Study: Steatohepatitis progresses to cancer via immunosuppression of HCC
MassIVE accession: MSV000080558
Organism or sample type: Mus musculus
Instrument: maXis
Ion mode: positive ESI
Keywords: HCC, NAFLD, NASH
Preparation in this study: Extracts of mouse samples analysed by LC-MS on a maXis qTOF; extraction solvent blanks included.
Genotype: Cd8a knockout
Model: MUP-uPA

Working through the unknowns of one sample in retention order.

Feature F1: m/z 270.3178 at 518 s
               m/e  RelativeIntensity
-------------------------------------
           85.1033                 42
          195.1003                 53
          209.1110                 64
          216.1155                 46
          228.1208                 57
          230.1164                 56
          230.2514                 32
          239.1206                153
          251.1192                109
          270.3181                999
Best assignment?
Tentative composition C18H40N+. This scan alone may not settle the call.

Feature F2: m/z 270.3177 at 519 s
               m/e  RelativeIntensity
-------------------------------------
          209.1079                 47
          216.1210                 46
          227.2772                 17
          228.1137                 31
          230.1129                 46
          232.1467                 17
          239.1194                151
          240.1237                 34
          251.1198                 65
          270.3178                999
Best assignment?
Tentative composition C18H40N+. This scan alone may not settle the call.

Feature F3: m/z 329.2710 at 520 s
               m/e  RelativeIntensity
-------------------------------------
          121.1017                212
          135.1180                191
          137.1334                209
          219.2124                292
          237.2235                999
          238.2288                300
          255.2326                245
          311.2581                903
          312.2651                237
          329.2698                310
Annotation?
Probably MG 16:1, C19H36O4, as [M+H]+.
Assigned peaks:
  121.1017: C9H13+
  135.1180: C10H15+
  137.1334: C10H17+
  219.2124: C16H27+
  237.2235: C16H29O+ (C3H8O3 lost)
  255.2326: C16H31O2+ (C3H6O2 lost)
  311.2581: C19H35O3+ (H2O lost)
  329.2698: C19H37O4+ precursor

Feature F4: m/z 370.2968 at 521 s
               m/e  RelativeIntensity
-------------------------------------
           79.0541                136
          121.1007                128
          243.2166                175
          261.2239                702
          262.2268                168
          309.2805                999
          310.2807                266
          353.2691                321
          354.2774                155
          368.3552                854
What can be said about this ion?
Ion C21H40NO4+, likely [M+NH4]+ of C21H36O4; structure open.
Assigned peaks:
  79.0541: C6H7+
  121.1007: C9H13+
  261.2239: C18H29O+
  309.2805: C20H37O2+ (CH3NO2 lost)
  353.2691: C21H37O4+ (NH3 lost)

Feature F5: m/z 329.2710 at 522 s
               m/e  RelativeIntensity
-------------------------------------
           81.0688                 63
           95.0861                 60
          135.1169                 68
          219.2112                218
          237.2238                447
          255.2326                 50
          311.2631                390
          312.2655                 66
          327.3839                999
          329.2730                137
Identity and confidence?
Composition C19H37O4+; not identified further.
Assigned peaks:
  81.0688: C6H9+
  95.0861: C7H11+
  135.1169: C10H15+
  219.2112: C16H27+
  237.2238: C16H29O+ (C3H8O3 lost)
  255.2326: C16H31O2+ (C3H6O2 lost)
  311.2631: C19H35O3+ (H2O lost)
  329.2730: C19H37O4+ precursor

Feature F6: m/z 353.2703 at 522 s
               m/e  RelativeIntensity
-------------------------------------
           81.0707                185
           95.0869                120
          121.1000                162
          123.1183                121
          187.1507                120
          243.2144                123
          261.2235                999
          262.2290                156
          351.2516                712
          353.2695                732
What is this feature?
Tentatively the lipid MG 18:3 (C21H36O4, [M+H]+).
Assigned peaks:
  81.0707: C6H9+
  95.0869: C7H11+
  123.1183: C9H15+
  187.1507: C14H19+
  243.2144: C18H27+
  261.2235: C18H29O+ (C3H8O3 lost)
  353.2695: C21H37O4+ precursor

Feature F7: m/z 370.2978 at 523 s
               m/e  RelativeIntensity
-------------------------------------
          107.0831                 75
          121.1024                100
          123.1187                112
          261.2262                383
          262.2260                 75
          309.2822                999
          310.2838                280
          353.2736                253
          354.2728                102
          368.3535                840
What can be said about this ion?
Probably MG 18:3, C21H36O4, as [M+NH4]+.
Assigned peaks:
  121.1024: C9H13+
  123.1187: C9H15+
  261.2262: C18H29O+
  309.2822: C20H37O2+ (CH3NO2 lost)
  353.2736: C21H37O4+ (NH3 lost)

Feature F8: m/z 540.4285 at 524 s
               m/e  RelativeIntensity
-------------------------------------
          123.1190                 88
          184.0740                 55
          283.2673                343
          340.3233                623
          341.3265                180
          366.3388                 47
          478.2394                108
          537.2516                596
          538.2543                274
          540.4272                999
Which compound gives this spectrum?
Tentative composition C31H58NO6+.

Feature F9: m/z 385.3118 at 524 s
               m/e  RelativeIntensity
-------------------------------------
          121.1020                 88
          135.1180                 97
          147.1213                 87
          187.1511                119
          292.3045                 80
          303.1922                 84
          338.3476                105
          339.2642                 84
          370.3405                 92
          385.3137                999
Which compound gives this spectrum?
Tentative composition C26H41O2+.

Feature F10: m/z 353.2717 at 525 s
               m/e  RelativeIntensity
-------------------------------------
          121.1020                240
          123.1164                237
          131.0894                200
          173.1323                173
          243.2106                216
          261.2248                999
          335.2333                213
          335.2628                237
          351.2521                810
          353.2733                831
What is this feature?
Ion C21H37O4+, likely [M+H]+ of C21H36O4; structure open.
Assigned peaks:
  121.1020: C9H13+
  123.1164: C9H15+
  173.1323: C13H17+
  243.2106: C18H27+
  261.2248: C18H29O+ (C3H8O3 lost)
  335.2628: C21H35O3+ (H2O lost)
  353.2733: C21H37O4+ precursor

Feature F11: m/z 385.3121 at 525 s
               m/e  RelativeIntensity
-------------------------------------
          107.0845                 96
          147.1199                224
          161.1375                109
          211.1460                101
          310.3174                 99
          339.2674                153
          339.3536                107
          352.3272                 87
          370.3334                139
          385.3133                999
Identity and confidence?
Tentative composition C26H41O2+. This scan alone may not settle the call.

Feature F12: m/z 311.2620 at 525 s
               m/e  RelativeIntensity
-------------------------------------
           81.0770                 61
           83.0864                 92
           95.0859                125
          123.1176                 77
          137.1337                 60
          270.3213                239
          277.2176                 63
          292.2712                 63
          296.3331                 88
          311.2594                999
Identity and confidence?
Tentative composition C19H35O3+. This scan alone may not settle the call.

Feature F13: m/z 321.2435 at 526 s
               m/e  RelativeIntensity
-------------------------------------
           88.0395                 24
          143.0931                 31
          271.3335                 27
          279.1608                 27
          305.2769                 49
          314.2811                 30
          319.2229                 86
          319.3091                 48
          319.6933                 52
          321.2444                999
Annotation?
Tentative composition C20H33O3+. This scan alone may not settle the call.

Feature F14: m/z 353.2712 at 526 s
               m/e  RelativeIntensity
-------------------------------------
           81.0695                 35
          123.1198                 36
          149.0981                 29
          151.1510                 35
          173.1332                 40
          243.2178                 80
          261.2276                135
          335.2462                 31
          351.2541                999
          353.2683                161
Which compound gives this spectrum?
Composition C21H37O4+; not identified further.

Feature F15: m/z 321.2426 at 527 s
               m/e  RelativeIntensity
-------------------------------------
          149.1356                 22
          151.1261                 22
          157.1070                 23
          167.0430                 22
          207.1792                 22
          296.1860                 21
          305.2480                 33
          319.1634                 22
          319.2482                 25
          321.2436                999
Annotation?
Tentative composition C20H33O3+. This scan alone may not settle the call.

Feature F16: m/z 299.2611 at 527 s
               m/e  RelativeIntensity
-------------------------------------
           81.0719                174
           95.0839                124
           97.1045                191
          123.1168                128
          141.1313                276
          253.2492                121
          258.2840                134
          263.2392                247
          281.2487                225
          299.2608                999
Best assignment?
Tentative composition C18H35O3+. Possibly formed in the source.

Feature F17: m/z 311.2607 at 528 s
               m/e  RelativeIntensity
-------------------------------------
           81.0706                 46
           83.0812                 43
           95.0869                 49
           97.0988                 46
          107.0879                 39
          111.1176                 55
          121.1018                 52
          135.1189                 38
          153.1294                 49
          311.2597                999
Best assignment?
Tentative composition C19H35O3+.
Assigned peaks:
  81.0706: C6H9+
  95.0869: C7H11+
  107.0879: C8H11+
  111.1176: C8H15+
  121.1018: C9H13+
  135.1189: C10H15+
  153.1294: C10H17O+
  311.2597: C19H35O3+ precursor

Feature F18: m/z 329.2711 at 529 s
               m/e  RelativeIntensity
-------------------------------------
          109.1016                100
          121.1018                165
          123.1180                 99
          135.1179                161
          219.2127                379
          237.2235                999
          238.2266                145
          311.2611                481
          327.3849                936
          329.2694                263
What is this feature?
Probably MG 16:1, C19H36O4, as [M+H]+.
Assigned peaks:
  109.1016: C8H13+
  121.1018: C9H13+
  123.1180: C9H15+
  135.1179: C10H15+
  219.2127: C16H27+
  237.2235: C16H29O+ (C3H8O3 lost)
  311.2611: C19H35O3+ (H2O lost)
  329.2694: C19H37O4+ precursor

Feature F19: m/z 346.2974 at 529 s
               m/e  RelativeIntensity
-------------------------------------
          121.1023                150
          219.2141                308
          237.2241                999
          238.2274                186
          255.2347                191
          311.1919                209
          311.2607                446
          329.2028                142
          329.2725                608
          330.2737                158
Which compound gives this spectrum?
Probably MG 16:1, C19H36O4, as [M+NH4]+.
Assigned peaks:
  121.1023: C9H13+
  219.2141: C16H27+
  237.2241: C16H29O+
  255.2347: C16H31O2+ (C3H9NO2 lost)
  311.2607: C19H35O3+ (H2O + NH3 lost)
  329.2725: C19H37O4+ (NH3 lost)

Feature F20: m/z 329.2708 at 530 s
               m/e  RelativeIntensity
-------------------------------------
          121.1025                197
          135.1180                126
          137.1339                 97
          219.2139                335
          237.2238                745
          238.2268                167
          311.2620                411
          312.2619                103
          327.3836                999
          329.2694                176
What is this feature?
Composition C19H37O4+; not identified further.
Assigned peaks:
  121.1025: C9H13+
  135.1180: C10H15+
  137.1339: C10H17+
  219.2139: C16H27+
  237.2238: C16H29O+ (C3H8O3 lost)
  311.2620: C19H35O3+ (H2O lost)
  329.2694: C19H37O4+ precursor

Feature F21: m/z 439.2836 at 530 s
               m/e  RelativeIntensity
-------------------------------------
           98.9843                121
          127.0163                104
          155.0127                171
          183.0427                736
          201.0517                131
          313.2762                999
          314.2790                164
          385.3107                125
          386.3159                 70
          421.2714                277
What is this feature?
Tentatively CCCCCCCCCCCCCCCC(=O)OCC(O)COP(=O)(O)OCC or a related isomer (C21H43O7P, [M+H]+). Likely class: Glycerophospholipids.
Ranked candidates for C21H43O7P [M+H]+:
  CCCCCCCCCCCCCCCC(=O)OCC(O)COP(=O)(O)OCC, p=0.59
  CCCCCCCCCCCCCCCC(=O)OCC(O)COP(=O)(OC)OC, p=0.09
  other, p=0.32
Assigned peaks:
  98.9843: H4O4P+
  127.0163: C2H8O4P+
  183.0427: C5H12O5P+
  201.0517: C5H14O6P+
  313.2762: C19H37O3+
  421.2714: C21H42O6P+ (H2O lost)

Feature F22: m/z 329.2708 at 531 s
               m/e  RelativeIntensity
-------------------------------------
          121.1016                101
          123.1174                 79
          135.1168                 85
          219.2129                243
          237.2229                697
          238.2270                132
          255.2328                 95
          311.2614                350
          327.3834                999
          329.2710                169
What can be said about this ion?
Composition C19H37O4+; not identified further.
Assigned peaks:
  121.1016: C9H13+
  123.1174: C9H15+
  135.1168: C10H15+
  219.2129: C16H27+
  237.2229: C16H29O+ (C3H8O3 lost)
  255.2328: C16H31O2+ (C3H6O2 lost)
  311.2614: C19H35O3+ (H2O lost)
  329.2710: C19H37O4+ precursor

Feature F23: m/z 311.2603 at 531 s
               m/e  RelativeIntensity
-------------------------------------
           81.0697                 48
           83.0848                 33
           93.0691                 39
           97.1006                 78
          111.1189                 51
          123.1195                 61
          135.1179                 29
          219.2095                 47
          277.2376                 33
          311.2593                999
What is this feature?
Composition C19H35O3+; not identified further.

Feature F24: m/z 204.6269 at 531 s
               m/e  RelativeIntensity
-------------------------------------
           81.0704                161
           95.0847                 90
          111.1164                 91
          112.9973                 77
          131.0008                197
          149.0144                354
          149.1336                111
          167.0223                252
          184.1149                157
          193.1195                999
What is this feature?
Not annotated.

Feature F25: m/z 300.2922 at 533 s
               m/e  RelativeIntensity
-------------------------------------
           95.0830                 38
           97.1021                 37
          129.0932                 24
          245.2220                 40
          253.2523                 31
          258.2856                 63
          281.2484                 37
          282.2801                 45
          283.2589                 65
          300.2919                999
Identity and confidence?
Tentative composition C18H38NO2+.

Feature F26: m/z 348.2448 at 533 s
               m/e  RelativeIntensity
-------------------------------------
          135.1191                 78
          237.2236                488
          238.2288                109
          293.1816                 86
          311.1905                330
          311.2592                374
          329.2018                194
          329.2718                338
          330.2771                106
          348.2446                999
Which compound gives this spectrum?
By mass alone: 135.1191 C10H15+.

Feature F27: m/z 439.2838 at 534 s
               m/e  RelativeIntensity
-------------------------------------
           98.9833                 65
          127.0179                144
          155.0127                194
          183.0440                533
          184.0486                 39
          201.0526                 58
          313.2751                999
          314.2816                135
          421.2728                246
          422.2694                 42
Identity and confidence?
Tentatively CCCCCCCCCCCCCCCC(=O)OCC(O)COP(=O)(O)OCC or a related isomer (C21H43O7P, [M+H]+). Likely class: Glycerophospholipids.
Ranked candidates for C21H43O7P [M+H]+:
  CCCCCCCCCCCCCCCC(=O)OCC(O)COP(=O)(O)OCC, p=0.66
  CCCCCCCCCCCCCCCC(=O)OCC(O)COP(=O)(OC)OC, p=0.07
  other, p=0.27
Assigned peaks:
  98.9833: H4O4P+
  201.0526: C5H14O6P+
  313.2751: C19H37O3+
  421.2728: C21H42O6P+ (H2O lost)

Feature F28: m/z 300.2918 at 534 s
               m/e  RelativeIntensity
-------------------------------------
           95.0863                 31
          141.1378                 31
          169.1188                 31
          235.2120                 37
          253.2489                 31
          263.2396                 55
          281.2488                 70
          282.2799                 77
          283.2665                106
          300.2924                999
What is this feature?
Composition C18H38NO2+; not identified further.

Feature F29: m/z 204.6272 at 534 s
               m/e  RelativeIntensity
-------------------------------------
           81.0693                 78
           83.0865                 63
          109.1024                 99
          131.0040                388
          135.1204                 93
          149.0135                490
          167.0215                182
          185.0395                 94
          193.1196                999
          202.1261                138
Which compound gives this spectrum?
Unknown.

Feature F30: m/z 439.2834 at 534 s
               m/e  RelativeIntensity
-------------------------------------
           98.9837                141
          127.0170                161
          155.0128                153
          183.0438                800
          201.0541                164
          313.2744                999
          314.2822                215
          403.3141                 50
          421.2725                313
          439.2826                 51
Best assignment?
Tentatively CCCCCCCCCCCCCCCC(=O)OCC(O)COP(=O)(O)OCC or a related isomer (C21H43O7P, [M+H]+).
Ranked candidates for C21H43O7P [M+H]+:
  CCCCCCCCCCCCCCCC(=O)OCC(O)COP(=O)(O)OCC, p=0.58
  CCCCCCCCCCCCCCCC(=O)OCC(O)COP(=O)(OC)OC, p=0.09
  other, p=0.33
Assigned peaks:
  98.9837: H4O4P+
  313.2744: C19H37O3+
  421.2725: C21H42O6P+ (H2O lost)
  439.2826: C21H44O7P+ precursor
